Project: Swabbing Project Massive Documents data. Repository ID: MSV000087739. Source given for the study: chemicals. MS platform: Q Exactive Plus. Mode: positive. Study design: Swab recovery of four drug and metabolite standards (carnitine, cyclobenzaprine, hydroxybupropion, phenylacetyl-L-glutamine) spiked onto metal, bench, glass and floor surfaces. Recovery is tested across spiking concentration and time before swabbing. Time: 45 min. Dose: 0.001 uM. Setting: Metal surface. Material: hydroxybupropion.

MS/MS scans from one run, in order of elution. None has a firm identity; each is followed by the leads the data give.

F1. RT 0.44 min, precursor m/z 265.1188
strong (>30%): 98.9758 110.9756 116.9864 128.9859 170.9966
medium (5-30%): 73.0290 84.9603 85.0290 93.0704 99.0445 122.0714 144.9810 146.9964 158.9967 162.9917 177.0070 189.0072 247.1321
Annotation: Composition C13H17N2O4+; not identified further. This scan alone may not settle the call. Some main peaks are unassigned, so the spectrum may be mixed.

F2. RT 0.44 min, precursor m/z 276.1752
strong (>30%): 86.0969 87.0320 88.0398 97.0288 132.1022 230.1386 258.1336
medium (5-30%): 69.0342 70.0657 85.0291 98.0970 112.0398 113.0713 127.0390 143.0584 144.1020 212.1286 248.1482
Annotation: Likely inorganic or metal-containing ion. This scan alone may not settle the call. (p = 0.78)

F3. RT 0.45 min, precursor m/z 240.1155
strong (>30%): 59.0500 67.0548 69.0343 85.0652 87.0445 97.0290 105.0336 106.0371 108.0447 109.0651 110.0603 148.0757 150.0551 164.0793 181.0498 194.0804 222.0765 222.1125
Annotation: Likely metal adduct ion. This scan alone may not settle the call. (p = 0.69)
